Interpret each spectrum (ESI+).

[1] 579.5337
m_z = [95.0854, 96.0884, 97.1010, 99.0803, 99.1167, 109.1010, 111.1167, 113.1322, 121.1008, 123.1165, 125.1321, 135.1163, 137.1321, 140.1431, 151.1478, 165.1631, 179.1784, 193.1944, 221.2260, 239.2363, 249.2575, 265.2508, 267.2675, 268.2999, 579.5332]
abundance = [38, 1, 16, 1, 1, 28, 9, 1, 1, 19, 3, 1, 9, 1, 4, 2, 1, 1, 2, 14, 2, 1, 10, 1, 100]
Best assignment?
Tentative composition C37H71O4+. Eluted at 3134 s.
Fragment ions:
579.5332: C37H71O4+ (precursor)
267.2675: C18H35O+
249.2575: C18H33+
239.2363: C16H31O+
221.2260: C16H29+
165.1631: C12H21+
151.1478: C11H19+
137.1321: C10H17+
125.1321: C9H17+
123.1165: C9H15+
111.1167: C8H15+
109.1010: C8H13+
97.1010: C7H13+
95.0854: C7H11+

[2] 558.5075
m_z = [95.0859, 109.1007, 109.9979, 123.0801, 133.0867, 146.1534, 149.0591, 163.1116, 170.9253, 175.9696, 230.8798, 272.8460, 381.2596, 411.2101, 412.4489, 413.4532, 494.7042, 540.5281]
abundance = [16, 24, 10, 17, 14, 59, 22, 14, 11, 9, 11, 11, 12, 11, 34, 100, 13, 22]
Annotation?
Tentative composition C33H68NO5+. Eluted at 3164 s.

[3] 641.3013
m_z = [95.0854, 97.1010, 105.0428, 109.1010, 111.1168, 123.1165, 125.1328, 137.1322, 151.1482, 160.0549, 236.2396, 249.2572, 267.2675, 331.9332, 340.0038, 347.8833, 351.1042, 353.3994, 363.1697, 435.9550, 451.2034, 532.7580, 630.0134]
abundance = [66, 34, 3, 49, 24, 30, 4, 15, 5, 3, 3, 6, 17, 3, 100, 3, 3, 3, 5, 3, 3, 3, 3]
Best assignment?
Fragments with one fitting formula: 137.1322 C10H17+, 123.1165 C9H15+, 111.1168 C8H15+, 109.1010 C8H13+, 97.1010 C7H13+, 95.0854 C7H11+. Eluted at 3149 s.

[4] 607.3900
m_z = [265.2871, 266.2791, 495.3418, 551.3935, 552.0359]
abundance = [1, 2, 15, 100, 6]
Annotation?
Tentative composition C38H56O4P+. This scan alone may not settle the call. Much of the strong signal is not assigned to this ion. Eluted at 3222 s.

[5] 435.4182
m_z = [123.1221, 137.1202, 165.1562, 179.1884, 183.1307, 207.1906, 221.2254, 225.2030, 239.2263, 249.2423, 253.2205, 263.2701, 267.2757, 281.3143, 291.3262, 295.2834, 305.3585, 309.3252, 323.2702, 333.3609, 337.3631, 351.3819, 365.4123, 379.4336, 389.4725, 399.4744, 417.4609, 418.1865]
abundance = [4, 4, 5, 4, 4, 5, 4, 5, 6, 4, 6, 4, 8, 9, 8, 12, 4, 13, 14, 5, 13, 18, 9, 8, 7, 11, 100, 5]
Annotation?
The ion is C29H55O2+. This scan alone may not settle the call. Much of the strong signal is not assigned to this ion. Eluted at 3103 s.

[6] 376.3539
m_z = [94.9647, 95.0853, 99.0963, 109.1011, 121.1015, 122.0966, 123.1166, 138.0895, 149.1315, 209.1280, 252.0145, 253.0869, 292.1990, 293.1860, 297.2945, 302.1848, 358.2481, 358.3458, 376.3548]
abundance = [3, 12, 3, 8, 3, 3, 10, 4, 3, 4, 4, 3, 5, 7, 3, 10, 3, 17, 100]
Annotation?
Fragments with one fitting formula: 149.1315 C11H17+, 123.1166 C9H15+, 122.0966 C8H12N+, 121.1015 C9H13+, 109.1011 C8H13+, 95.0853 C7H11+. Eluted at 3095 s.

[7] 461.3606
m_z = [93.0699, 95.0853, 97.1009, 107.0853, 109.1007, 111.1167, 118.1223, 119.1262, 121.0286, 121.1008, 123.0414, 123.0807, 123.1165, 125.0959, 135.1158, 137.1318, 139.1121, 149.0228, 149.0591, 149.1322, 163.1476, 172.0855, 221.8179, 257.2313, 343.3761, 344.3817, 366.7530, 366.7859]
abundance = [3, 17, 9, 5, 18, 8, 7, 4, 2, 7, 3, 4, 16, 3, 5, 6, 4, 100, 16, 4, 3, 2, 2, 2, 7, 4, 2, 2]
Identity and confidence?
Likely formula C29H48O4 ([M+H]+, ion C29H49O4+). Class: Benzene and substituted derivatives. Confidence 0.86. Eluted at 3237 s.
Possible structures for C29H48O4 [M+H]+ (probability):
1-O-decyl 2-O-undecyl benzene-1,2-dicarboxylate, CCCCCCCCCCCOC(=O)c1ccccc1C(=O)OCCCCCCCCCC (0.19)
2-henicosoxycarbonylbenzoic acid, CCCCCCCCCCCCCCCCCCCCCOC(=O)c1ccccc1C(=O)O (0.07)
1-O-decyl 2-O-(9-methyldecyl) benzene-1,2-dicarboxylate, CCCCCCCCCCOC(=O)c1ccccc1C(=O)OCCCCCCCCC(C)C (0.03)
not listed (0.71)
Fragment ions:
149.0591: C9H9O2+
149.0228: C8H5O3+
137.1318: C10H17+
135.1158: C10H15+
123.1165: C9H15+
123.0807: C8H11O+
121.1008: C9H13+
111.1167: C8H15+
109.1007: C8H13+
107.0853: C8H11+
97.1009: C7H13+
95.0853: C7H11+

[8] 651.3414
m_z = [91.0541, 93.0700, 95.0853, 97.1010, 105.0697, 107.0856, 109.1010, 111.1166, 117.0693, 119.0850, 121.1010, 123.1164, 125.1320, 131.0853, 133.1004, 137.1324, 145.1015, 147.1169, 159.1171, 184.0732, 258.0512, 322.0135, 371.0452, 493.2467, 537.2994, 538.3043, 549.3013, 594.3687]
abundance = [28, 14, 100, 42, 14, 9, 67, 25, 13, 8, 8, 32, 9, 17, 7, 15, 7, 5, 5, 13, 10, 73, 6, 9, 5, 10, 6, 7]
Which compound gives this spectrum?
Fragments with one fitting formula: 145.1015 C11H13+, 137.1324 C10H17+, 133.1004 C10H13+, 131.0853 C10H11+, 125.1320 C9H17+, 123.1164 C9H15+, 121.1010 C9H13+, 119.0850 C9H11+, 117.0693 C9H9+, 111.1166 C8H15+, 109.1010 C8H13+, 107.0856 C8H11+, 105.0697 C8H9+, 97.1010 C7H13+, 95.0853 C7H11+, 93.0700 C7H9+, 91.0541 C7H7+. Commonly read as 91.0541 (benzyl or tropylium), though other structures fit. Eluted at 3085 s.

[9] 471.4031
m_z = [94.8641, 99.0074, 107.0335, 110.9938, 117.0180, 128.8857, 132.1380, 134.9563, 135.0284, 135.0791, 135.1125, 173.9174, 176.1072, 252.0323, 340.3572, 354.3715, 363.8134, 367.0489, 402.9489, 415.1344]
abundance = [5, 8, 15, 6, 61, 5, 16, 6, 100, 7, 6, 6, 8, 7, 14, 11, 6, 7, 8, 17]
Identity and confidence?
Tentative composition C28H55O5+. This scan alone may not settle the call. Confidence 0.69. Eluted at 3155 s.
Possible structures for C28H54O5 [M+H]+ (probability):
didodecyl 2-hydroxybutanedioate, CCCCCCCCCCCCOC(=O)CC(O)C(=O)OCCCCCCCCCCCC (0.10)
bis(10-methylundecyl) 2-hydroxybutanedioate, CC(C)CCCCCCCCCOC(=O)CC(O)C(=O)OCCCCCCCCCC(C)C (0.03)
bis(2-butyloctyl) 2-hydroxybutanedioate, CCCCCCC(CCCC)COC(=O)CC(O)C(=O)OCC(CCCC)CCCCCC (0.03)
not listed (0.84)
Fragment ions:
135.0284: C4H7O5+
117.0180: C4H5O4+
107.0335: C3H7O4+
99.0074: C4H3O3+

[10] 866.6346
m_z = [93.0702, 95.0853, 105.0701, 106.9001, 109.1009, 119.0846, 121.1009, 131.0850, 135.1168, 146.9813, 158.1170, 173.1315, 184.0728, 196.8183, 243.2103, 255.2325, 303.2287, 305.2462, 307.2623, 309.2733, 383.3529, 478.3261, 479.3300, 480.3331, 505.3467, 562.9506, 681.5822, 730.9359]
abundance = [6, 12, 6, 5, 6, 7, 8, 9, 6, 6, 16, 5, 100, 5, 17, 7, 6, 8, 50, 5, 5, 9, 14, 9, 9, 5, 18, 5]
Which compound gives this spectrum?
Fragments with one fitting formula: 173.1315 C13H17+, 135.1168 C10H15+, 131.0850 C10H11+, 121.1009 C9H13+, 119.0846 C9H11+, 109.1009 C8H13+, 105.0701 C8H9+, 95.0853 C7H11+, 93.0702 C7H9+. Eluted at 3258 s.

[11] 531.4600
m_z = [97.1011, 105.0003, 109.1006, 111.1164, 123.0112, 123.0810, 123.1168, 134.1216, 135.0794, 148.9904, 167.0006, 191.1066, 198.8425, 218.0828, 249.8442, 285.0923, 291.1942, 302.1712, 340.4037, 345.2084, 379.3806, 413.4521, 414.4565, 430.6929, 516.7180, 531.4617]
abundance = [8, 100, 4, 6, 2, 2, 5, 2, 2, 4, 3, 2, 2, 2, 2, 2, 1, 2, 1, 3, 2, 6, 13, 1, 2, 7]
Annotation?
Fragments with one fitting formula: 111.1164 C8H15+, 97.1011 C7H13+. Eluted at 3172 s.

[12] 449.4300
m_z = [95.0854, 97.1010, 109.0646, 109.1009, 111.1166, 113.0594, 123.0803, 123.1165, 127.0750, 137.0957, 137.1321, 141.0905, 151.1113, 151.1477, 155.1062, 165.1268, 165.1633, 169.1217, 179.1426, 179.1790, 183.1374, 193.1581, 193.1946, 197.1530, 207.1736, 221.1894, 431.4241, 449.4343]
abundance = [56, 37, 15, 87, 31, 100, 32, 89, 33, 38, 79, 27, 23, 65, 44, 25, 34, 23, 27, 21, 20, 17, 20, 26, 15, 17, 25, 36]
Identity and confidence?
Fragments with one fitting formula: 165.1633 C12H21+, 151.1477 C11H19+, 137.1321 C10H17+, 123.1165 C9H15+, 123.0803 C8H11O+, 111.1166 C8H15+, 109.1009 C8H13+, 109.0646 C7H9O+, 97.1010 C7H13+, 95.0854 C7H11+. Eluted at 3201 s.

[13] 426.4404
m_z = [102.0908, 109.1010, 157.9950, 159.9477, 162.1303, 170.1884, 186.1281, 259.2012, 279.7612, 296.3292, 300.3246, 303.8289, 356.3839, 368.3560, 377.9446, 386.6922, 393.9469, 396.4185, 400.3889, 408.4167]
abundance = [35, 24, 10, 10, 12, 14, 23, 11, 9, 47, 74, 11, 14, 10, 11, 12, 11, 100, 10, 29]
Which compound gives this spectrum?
Candidate ion formulas, none certain: C26H56N3O+, score 0.13. Fragments with one fitting formula: 109.1010 C8H13+. Eluted at 3216 s.

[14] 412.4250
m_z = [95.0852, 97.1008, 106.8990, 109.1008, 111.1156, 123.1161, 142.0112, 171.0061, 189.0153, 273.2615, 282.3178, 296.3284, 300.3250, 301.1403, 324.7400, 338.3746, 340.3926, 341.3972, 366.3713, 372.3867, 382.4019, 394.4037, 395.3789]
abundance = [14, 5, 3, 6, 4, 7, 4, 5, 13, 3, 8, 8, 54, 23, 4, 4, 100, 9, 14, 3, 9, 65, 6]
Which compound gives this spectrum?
Fragments with one fitting formula: 123.1161 C9H15+, 109.1008 C8H13+, 97.1008 C7H13+, 95.0852 C7H11+. Eluted at 3081 s.

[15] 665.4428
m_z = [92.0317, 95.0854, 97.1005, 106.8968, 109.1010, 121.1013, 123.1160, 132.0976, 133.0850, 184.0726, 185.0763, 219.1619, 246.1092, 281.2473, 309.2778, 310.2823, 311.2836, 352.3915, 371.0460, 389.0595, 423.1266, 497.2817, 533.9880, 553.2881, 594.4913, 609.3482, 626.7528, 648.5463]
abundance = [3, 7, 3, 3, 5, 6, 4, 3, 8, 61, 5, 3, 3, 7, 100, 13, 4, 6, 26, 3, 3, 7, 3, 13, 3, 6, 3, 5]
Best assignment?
Fragments with one fitting formula: 121.1013 C9H13+, 109.1010 C8H13+, 95.0854 C7H11+. Eluted at 3222 s.

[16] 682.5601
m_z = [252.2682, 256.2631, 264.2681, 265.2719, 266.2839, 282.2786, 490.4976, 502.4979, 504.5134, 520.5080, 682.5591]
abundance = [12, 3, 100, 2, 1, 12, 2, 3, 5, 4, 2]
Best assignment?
Tentatively the lipid HexCer 34:1;O2 (C40H77NO8, [M+H-H2O]+). Confidence 0.50. Eluted at 3127 s.
Fragment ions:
682.5591: C40H76NO7+ (precursor)
520.5080: C34H66NO2+
504.5134: C34H66NO+
282.2786: C18H36NO+
264.2681: C18H34N+
252.2682: C17H34N+

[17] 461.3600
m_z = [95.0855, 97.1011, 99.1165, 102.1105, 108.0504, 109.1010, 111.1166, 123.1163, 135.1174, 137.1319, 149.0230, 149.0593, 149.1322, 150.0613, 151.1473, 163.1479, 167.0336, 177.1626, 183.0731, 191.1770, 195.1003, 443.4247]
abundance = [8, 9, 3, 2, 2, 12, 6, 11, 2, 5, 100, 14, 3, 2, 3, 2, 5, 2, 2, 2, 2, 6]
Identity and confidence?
Likely formula C29H48O4 ([M+H]+, ion C29H49O4+). Class: Benzene and substituted derivatives. Confidence 0.88. Eluted at 3072 s.
Possible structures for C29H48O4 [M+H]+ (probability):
1-O-decyl 2-O-undecyl benzene-1,2-dicarboxylate, CCCCCCCCCCCOC(=O)c1ccccc1C(=O)OCCCCCCCCCC (0.19)
2-henicosoxycarbonylbenzoic acid, CCCCCCCCCCCCCCCCCCCCCOC(=O)c1ccccc1C(=O)O (0.07)
1-O-decyl 2-O-(9-methyldecyl) benzene-1,2-dicarboxylate, CCCCCCCCCCOC(=O)c1ccccc1C(=O)OCCCCCCCCC(C)C (0.03)
not listed (0.71)
Fragment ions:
167.0336: C8H7O4+
149.0593: C9H9O2+
149.0230: C8H5O3+
137.1319: C10H17+
123.1163: C9H15+
111.1166: C8H15+
109.1010: C8H13+
97.1011: C7H13+
95.0855: C7H11+

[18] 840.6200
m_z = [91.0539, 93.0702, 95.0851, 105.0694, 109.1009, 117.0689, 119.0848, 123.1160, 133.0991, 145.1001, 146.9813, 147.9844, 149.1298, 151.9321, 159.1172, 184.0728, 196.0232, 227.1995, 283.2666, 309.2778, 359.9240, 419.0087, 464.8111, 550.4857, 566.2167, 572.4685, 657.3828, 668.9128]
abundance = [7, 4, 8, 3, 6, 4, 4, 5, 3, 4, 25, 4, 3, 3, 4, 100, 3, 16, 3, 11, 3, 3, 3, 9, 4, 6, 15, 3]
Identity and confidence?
Fragments with one fitting formula: 109.1009 C8H13+, 95.0851 C7H11+, 91.0539 C7H7+. Eluted at 3116 s.

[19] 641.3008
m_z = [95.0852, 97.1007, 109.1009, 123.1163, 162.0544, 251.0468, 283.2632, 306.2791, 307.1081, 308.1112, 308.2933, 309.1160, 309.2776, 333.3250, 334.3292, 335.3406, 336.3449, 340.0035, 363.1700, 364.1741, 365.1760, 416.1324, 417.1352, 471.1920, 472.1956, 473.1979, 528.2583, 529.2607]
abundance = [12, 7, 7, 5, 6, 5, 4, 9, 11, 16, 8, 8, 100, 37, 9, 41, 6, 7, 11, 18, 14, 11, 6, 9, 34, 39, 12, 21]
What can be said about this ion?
Fragments with one fitting formula: 123.1163 C9H15+, 109.1009 C8H13+, 97.1007 C7H13+, 95.0852 C7H11+. Eluted at 3217 s.

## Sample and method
Organism: Homo sapiens
MS platform: LTQ Orbitrap Velos
Sample metadata: method: lipidomics LC-MS/MS, HSST3 column, positive mode; treatment: mock infection (control); time: 0 h; material: primary lung fibroblasts
Study: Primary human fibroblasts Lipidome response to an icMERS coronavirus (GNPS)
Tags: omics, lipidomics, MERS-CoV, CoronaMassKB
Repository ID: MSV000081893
